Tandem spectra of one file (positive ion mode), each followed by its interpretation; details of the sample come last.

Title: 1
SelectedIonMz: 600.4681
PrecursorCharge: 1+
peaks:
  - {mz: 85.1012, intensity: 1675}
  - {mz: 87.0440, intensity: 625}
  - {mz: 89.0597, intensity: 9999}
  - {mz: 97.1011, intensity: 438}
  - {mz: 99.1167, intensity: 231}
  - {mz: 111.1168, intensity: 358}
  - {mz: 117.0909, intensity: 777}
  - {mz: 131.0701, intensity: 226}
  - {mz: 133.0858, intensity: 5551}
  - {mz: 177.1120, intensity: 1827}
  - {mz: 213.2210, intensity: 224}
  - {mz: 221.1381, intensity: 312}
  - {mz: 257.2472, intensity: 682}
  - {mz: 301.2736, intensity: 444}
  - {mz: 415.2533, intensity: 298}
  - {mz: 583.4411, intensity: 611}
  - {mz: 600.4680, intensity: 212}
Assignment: Tentatively CCCCCCCCCCOCC(C)OCC(C)OCCOCCOCCOCCOCCOCCOCCO or a related isomer (C30H62O10, [M+NH4]+). Confidence 0.51. Observed at 652 s.
Ranked candidates for C30H62O10 [M+NH4]+: CCCCCCCCCCOCC(C)OCC(C)OCCOCCOCCOCCOCCOCCOCCO (0.51); Polidocanol, CCCCCCCCCCCCOCCOCCOCCOCCOCCOCCOCCOCCOCCO (0.03); other (0.46)
Fragment ions: 85.1012: C6H13+; 87.0440: C4H7O2+; 89.0597: C4H9O2+; 97.1011: C7H13+; 117.0909: C6H13O2+; 133.0858: C6H13O3+; 177.1120: C8H17O4+; 257.2472: C16H33O2+; 301.2736: C18H37O3+; 583.4411: C30H63O10+ (NH3 lost); 600.4680: C30H66NO10+ precursor

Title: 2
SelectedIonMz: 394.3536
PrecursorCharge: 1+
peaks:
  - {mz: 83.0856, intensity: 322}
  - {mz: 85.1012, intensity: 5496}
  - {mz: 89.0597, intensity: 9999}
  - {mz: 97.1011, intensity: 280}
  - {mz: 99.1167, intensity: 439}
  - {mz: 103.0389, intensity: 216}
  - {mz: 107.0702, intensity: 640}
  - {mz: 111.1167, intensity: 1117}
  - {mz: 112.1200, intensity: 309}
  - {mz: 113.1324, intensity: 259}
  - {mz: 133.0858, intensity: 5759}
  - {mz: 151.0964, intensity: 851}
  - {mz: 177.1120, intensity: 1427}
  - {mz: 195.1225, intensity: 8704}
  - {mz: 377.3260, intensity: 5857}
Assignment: Neutral losses: NH3 to 377.3260. Small ions: 151.0964 C6H15O4+, 133.0858 C6H13O3+, 111.1167 C8H15+, 107.0702 C4H11O3+, 89.0597 C4H9O2+, 85.1012 C6H13+. Observed at 652 s.

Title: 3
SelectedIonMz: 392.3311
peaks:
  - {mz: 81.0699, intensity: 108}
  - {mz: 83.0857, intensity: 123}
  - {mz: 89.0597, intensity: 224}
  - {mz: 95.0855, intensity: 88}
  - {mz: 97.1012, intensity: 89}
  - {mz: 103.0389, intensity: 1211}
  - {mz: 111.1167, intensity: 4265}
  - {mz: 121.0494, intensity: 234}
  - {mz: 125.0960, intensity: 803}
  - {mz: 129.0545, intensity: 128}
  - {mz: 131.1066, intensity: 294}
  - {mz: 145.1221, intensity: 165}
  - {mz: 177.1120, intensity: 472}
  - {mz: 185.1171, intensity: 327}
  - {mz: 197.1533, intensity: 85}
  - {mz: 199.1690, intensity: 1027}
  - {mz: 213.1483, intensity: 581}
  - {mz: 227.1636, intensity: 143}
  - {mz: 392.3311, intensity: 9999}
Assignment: Small ions: 131.1066 C7H15O2+, 125.0960 C8H13O+, 121.0494 C4H9O4+, 111.1167 C8H15+, 103.0389 C4H7O3+, 89.0597 C4H9O2+. Observed at 651 s.

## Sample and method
Source given for the study: environmental samples
Acquired on: Q Exactive
Preparation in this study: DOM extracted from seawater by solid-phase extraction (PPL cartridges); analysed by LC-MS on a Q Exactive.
Method: Q Exactive LC-MS
Setting: coral reef
Extract: solid-phase extraction (PPL)
Material: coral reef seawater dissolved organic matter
Data set: DOM - Curacao Coral Reef
Tags: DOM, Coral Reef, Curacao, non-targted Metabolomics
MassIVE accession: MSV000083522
